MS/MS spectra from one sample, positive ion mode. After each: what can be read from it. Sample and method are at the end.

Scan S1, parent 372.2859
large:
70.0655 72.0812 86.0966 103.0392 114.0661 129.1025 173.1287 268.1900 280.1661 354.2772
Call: Losses from the precursor: H2O to 354.2772. Formula candidates: C19H38N3O4+ (score 0.91, explains 78%). The first would be C19H37N3O4 as [M+H]+. Under C19H38N3O4+: fragment formulas: 354.2772 C19H36N3O3+, 268.1900 C15H26NO3+, 173.1287 C8H17N2O2+, 129.1025 C6H13N2O+, 114.0661 C4H8N3O+, 103.0392 C4H7O3+, 86.0966 C5H12N+, 72.0812 C4H10N+, 70.0655 C4H8N+. RT 2.3 min.

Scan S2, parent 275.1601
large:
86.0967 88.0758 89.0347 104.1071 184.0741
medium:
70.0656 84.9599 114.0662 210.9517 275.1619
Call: Fragments with one fitting formula: 114.0662 C4H8N3O+, 104.1071 C5H14NO+, 88.0758 C4H10NO+, 86.0967 C5H12N+, 70.0656 C4H8N+. Often a marker: 104.1071 (choline); isomers are possible. Formula candidates: C12H23N2O5+ (score 0.45, explains 78%). RT 2.3 min.

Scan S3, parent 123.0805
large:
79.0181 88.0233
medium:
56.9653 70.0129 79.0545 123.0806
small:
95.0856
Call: C8H11O+; most likely C8H10O as [M+H]+. No structure assigned. Some main peaks are unassigned, so the spectrum may be mixed. RT 2.3 min.

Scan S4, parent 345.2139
large:
89.0598 [C4H9O2+] 133.0863 [C6H13O3+] 345.2133 [precursor]
medium:
70.0655 [C4H8N+] 86.0967 [C5H12N+] 116.0709 [C5H10NO2+] 158.0930 [C6H12N3O2+ (C9H17NO3 lost)] 175.1190 [C6H15N4O2+ (C9H14O3 lost)] 264.1711 [C14H22N3O2+ (CH7NO3 lost)] 327.2014 [C15H27N4O4+ (H2O lost)]
Call: C15H29N4O5+; most likely C15H28N4O5 as [M+H]+. No structure assigned. A better scan would help confirm this. RT 2.3 min.
Structure candidates for C15H28N4O5 [M+H]+, most likely first: Val-Asn-Ile, CCC(C)C(NC(=O)C(CC(N)=O)NC(=O)C(N)C(C)C)C(=O)O: 13%; Val-Asn-Leu, CC(C)CC(NC(=O)C(CC(N)=O)NC(=O)C(N)C(C)C)C(=O)O: 3%; other: 84%

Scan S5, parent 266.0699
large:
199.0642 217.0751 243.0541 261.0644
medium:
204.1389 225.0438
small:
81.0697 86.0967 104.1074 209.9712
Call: Likely metal adduct ion. RT 2.3 min.

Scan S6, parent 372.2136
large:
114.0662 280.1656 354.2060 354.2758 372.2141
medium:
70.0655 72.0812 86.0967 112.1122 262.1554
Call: Fragments with one fitting formula: 114.0662 C4H8N3O+, 112.1122 C7H14N+, 86.0967 C5H12N+, 72.0812 C4H10N+, 70.0655 C4H8N+. Often a marker: 86.0967 (leucine or isoleucine immonium); isomers are possible. RT 2.4 min.

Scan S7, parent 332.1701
large:
100.0394 [C4H6NO2+] 146.0450 [C5H8NO4+ (C10H18O3 lost)] 149.0595 [C9H9O2+ (C6H17NO5 lost)]
medium:
70.0655 [C4H8N+] 72.0811 [C4H10N+] 86.0965 [C5H12N+] 118.0503 [C4H8NO3+] 286.1651 [C14H24NO5+ (CH2O2 lost)]
small:
79.0545 [C6H7+]
Call: C15H26NO7+; most likely C15H25NO7 as [M+H]+. No structure assigned. Likely class: Carboxylic acids and derivatives. RT 2.4 min.

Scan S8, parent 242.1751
large:
224.1656 [C13H22NO2+ (H2O lost)] 242.1747 [precursor]
medium:
81.0702 [C6H9+ (C7H15NO3 lost)] 95.0856 [C7H11+ (C6H13NO3 lost)] 123.0807 [C8H11O+ (C5H13NO2 lost)] 225.1237
small:
98.9843 99.0555 182.1184 [C10H16NO2+ (C3H8O lost)] 207.1142
Call: Tentative composition C13H24NO3+. RT 2.4 min.

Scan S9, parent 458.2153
large:
86.0967 [C5H12N+] 104.1072 [C5H14NO+] 184.0736 [C5H15NO4P+]
medium:
70.0658 [C4H8N+] 72.0814 [C4H10N+] 84.0807 [C5H10N+] 244.9592 309.8366 458.2122 [precursor]
small:
248.8631
Call: Tentatively the lipid LPC 10:1;O3 (C18H36NO10P, [M+H]+). RT 2.5 min.

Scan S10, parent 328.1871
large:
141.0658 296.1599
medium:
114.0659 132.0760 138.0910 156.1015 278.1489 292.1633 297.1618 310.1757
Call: Losses from the precursor: H2O to 310.1757. Formula candidates: C15H26N3O5+ (score 0.88, explains 87%). The first would be C15H25N3O5 as [M+H]+. Under C15H26N3O5+: fragment formulas: 310.1757 C15H24N3O4+, 296.1599 C14H22N3O4+, 278.1489 C14H20N3O3+, 156.1015 C8H14NO2+, 141.0658 C6H9N2O2+, 138.0910 C8H12NO+, 132.0760 C4H10N3O2+, 114.0659 C4H8N3O+. RT 2.5 min.

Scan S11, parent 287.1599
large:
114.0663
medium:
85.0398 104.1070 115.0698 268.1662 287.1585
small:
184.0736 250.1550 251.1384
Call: Fragments with one fitting formula: 114.0663 C4H8N3O+, 104.1070 C5H14NO+, 85.0398 C3H5N2O+. RT 2.5 min.

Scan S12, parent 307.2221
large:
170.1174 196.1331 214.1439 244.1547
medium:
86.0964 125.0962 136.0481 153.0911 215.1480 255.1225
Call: Fragments with one fitting formula: 86.0964 C5H12N+. RT 2.5 min.

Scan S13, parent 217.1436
large:
55.0548 [C4H7+ (C7H14O4 lost)] 57.0340 [C3H5O+ (C8H16O3 lost)] 79.0545 [C6H7+ (C5H14O4 lost)] 83.0857 [C6H11+ (C5H10O4 lost)] 97.1012 [C7H13+ (C4H8O4 lost)] 107.0856 [C8H11+ (C3H10O4 lost)] 125.0962 [C8H13O+ (C3H8O3 lost)] 180.1383 198.1489 217.1438 [precursor]
Call: Tentatively the lipid MG 8:1 (C11H20O4, [M+H]+). RT 2.6 min.

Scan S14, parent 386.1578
large:
62.0605 [C2H8NO+] 227.1283 [C12H19O4+ (C2H10NO5P lost)] 245.1384 [C12H21O5+ (C2H8NO4P lost)]
medium:
97.1013 [C7H13+] 114.0663 125.0962 [C8H13O+] 153.0913 [C9H13O2+] 189.1122 [C9H17O4+ (C5H12NO5P lost)] 307.0942 [C12H20O7P+ (C2H9NO2 lost)] 325.1045 [C12H22O8P+ (C2H7NO lost)]
Call: Tentatively the lipid LPE 9:1;O2 (C14H28NO9P, [M+H]+). RT 2.6 min.

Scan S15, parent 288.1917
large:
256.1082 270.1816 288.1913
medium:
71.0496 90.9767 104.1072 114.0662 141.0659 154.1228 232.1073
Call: Losses from the precursor: H2O to 270.1816. Fragments with one fitting formula: 154.1228 C9H16NO+, 141.0659 C6H9N2O2+, 114.0662 C4H8N3O+, 104.1072 C5H14NO+, 71.0496 C4H7O+. Often a marker: 104.1072 (choline); isomers are possible. RT 2.6 min.

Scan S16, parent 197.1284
large:
109.1011 [C8H13+ (C2H4N2O2 lost)] 137.0962 [C9H13O+ (CH4N2O lost)] 154.1230 [C9H16NO+ (HNCO lost)]
medium:
67.0547 [C5H7+ (C5H10N2O2 lost)] 69.0701 [C5H9+ (C5H8N2O2 lost)] 126.9551 156.9649 174.9851 197.1297 [precursor]
small:
56.0502 [C3H6N+ (C7H11NO2 lost)]
Call: C10H17N2O2+; most likely C10H16N2O2 as [M+H]+. No structure assigned. RT 2.6 min.

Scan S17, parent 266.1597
large:
83.0857 [C6H11+ (C5H13NO6 lost)] 111.0805 [C7H11O+ (C4H13NO5 lost)] 157.0861 [C8H13O3+ (C3H11NO3 lost)] 175.0967 [C8H15O4+ (C3H9NO2 lost)] 213.1124 [C11H17O4+ (2 H2O + NH3 lost)] 231.1229 [C11H19O5+ (H2O + NH3 lost)]
medium:
55.0547 [C4H7+] 69.0702 [C5H9+ (C6H15NO6 lost)] 129.0910 [C7H13O2+ (C4H11NO4 lost)] 139.0755 [C8H11O2+ (C3H13NO4 lost)]
Call: Tentatively the lipid MG 8:1;O2 (C11H20O6, [M+NH4]+). RT 2.6 min.

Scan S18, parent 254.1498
large:
213.0436 231.0542 236.1396 [C12H18N3O2+ (H2O lost)]
medium:
140.0456 [C5H6N3O2+ (C7H14O lost)] 158.0562 [C5H8N3O3+ (C7H12 lost)] 163.0755 [C10H11O2+ (C2H9N3O lost)] 184.0735 194.1177 [C11H16NO2+ (CH4N2O lost)] 249.0646 254.1523 [precursor]
Call: Tentative composition C12H20N3O3+. RT 2.6 min.

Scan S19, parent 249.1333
large:
83.0857 [C6H11+ (C5H10O6 lost)] 111.0805 [C7H11O+ (C4H10O5 lost)] 157.0862 [C8H13O3+ (C3H8O3 lost)] 175.0967 [C8H15O4+ (C3H6O2 lost)] 213.1124 [C11H17O4+ (2 H2O lost)] 231.1230 [C11H19O5+ (H2O lost)]
medium:
55.0548 [C4H7+ (C7H14O6 lost)] 69.0702 [C5H9+ (C6H12O6 lost)] 129.0911 [C7H13O2+ (C4H8O4 lost)] 139.0754 [C8H11O2+ (C3H10O4 lost)]
Call: Tentatively the lipid MG 8:1;O2 (C11H20O6, [M+H]+). RT 2.7 min.

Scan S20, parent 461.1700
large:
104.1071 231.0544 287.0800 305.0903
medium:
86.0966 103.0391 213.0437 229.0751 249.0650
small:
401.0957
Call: Formula candidates: C26H25N2O6+ (score 0.52, explains 87%). The first would be C26H24N2O6 as [M+H]+. Under C26H25N2O6+: fragments: 249.0650 C15H9N2O2+, 229.0751 C16H9N2+, 104.1071 C5H14NO+, 103.0391 C4H7O3+, 86.0966 C5H12N+. RT 2.7 min.

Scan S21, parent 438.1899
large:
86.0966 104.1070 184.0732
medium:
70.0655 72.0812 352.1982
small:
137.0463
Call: Fragments with one fitting formula: 104.1070 C5H14NO+, 86.0966 C5H12N+, 72.0812 C4H10N+, 70.0655 C4H8N+. Often a marker: 104.1070 (choline); isomers are possible. RT 2.7 min.

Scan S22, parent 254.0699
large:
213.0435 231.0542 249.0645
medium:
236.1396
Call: Likely metal adduct ion. RT 2.7 min.

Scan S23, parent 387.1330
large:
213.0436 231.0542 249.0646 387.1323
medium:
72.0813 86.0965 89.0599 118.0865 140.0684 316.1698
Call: Fragments with one fitting formula: 118.0865 C5H12NO2+, 89.0599 C4H9O2+, 86.0965 C5H12N+, 72.0813 C4H10N+. Formula candidates: C15H23N4O6S+ (score 0.09, explains 80%). RT 2.7 min.

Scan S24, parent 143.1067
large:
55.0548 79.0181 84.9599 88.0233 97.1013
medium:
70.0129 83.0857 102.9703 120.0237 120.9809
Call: Composition C8H15O2+; not identified further. Possibly formed in the source. Some main peaks are unassigned, so the spectrum may be mixed. RT 2.7 min.

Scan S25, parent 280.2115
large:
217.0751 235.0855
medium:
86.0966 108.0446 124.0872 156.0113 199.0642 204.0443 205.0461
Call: Fragments with one fitting formula: 86.0966 C5H12N+. RT 2.7 min.

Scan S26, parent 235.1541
large:
55.0548 [C4H7+ (C7H16O5 lost)] 83.0857 [C6H11+ (C5H12O5 lost)] 97.1013 [C7H13+ (C4H10O5 lost)] 107.0857 [C8H11+ (C3H12O5 lost)] 125.0962 [C8H13O+ (C3H10O4 lost)] 217.1438 [C11H21O4+ (H2O lost)]
medium:
67.0546 [C5H7+ (C6H16O5 lost)] 79.0544 [C6H7+ (C5H16O5 lost)] 81.0700 [C6H9+ (C5H14O5 lost)] 143.1068 [C8H15O2+ (C3H8O3 lost)]
Call: Tentatively the lipid MG 8:0;O (C11H22O5, [M+H]+). RT 2.7 min.

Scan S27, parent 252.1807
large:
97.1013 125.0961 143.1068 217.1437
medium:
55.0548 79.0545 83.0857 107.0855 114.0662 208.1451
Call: Losses from the precursor: H2O + NH3 to 217.1437. Formula candidates: C11H26NO5+ (score 0.73, explains 85%). Under C11H26NO5+: main product ions: 217.1437 C11H21O4+, 143.1068 C8H15O2+, 125.0961 C8H13O+, 107.0855 C8H11+, 97.1013 C7H13+, 83.0857 C6H11+, 79.0545 C6H7+, 55.0548 C4H7+. RT 2.7 min.

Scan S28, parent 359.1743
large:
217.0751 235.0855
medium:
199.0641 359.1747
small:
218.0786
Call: Likely metal adduct ion. RT 2.7 min.

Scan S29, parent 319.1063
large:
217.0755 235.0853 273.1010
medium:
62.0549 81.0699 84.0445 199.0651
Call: Losses from the precursor: CH2O2 to 273.1010. Fragments with one fitting formula: 84.0445 C4H6NO+, 81.0699 C6H9+. Formula candidates: C11H19N4O5S+ (score 0.23, explains 93%). RT 2.7 min.

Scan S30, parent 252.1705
large:
252.1718 [precursor]
medium:
97.1013 [C7H13+ (C6H9N3O2 lost)] 114.0663 [C4H8N3O+ (C9H14O lost)] 125.0963 [C8H13O+ (C5H9N3O lost)] 143.1073 [C8H15O2+ (C5H7N3 lost)] 208.1444 [C11H18N3O+ (C2H4O lost)] 217.1436 234.1488
small:
93.0700 [C7H9+ (C6H13N3O2 lost)] 95.0860 [C7H11+ (C6H11N3O2 lost)]
Call: Tentative composition C13H22N3O2+. This ion alone may not settle the call. RT 2.8 min.
